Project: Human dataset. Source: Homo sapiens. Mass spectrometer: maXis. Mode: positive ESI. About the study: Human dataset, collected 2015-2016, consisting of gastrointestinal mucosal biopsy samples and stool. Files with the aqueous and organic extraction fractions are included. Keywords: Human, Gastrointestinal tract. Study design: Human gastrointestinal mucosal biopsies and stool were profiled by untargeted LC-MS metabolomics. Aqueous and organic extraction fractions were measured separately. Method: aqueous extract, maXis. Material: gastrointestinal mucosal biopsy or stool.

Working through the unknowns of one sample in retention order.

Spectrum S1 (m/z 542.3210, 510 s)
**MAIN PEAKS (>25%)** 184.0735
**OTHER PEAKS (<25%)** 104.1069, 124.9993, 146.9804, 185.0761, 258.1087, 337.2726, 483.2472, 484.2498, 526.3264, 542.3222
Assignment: Ion formula probably C26H50NNaO7P+. Confidence 0.87.
Peak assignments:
- 542.3222 precursor
- 483.2472 C23H41NaO7P+ loss of C3H9N
- 146.9804 C2H5NaO4P+
- 104.1069 C5H14NO+

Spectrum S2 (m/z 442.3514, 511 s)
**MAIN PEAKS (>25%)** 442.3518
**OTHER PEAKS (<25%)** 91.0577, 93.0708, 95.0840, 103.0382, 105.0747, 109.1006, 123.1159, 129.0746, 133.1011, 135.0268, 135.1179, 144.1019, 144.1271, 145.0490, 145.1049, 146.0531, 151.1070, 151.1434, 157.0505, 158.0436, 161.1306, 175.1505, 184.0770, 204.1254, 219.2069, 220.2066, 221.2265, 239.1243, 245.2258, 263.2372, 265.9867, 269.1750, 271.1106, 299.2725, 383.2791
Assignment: Ion formula probably C25H48NO5+. Confidence 0.63.
Peak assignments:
- 442.3518 precursor
- 383.2791 C22H39O5+ loss of C3H9N
- 299.2725 C22H35+ loss of C3H13NO5
- 269.1750 C15H25O4+ loss of C10H23NO
- 263.2372 C18H31O+ loss of C7H17NO4
- 221.2265 C16H29+
- 220.2066 C15H26N+
- 158.0436 C6H8NO4+
- 145.0490 C6H9O4+
- 144.1019 C7H14NO2+
- 133.1011 C10H13+
- 123.1159 C9H15+
- 109.1006 C8H13+
- 103.0382 C4H7O3+

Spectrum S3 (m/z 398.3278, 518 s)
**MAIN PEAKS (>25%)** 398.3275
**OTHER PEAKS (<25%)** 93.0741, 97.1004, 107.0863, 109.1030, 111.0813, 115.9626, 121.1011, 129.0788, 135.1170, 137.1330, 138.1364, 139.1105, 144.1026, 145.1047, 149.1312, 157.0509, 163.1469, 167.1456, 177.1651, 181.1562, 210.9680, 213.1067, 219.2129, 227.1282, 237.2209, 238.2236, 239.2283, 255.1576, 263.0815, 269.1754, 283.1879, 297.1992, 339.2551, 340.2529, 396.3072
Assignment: The ion is C23H44NO4+. Likely class: Fatty Acyls. Confidence 1.00.
Peak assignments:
- 398.3275 precursor
- 283.1879 C16H27O4+ loss of C7H17N
- 269.1754 C15H25O4+ loss of C8H19N
- 255.1576 C14H23O4+ loss of C9H21N
- 237.2209 C16H29O+ loss of C7H15NO3
- 227.1282 C12H19O4+ loss of C11H25N
- 163.1469 C12H19+
- 149.1312 C11H17+
- 144.1026 C7H14NO2+
- 139.1105 C9H15O+
- 137.1330 C10H17+
- 135.1170 C10H15+
- 121.1011 C9H13+
- 111.0813 C7H11O+
- 107.0863 C8H11+
- 97.1004 C7H13+
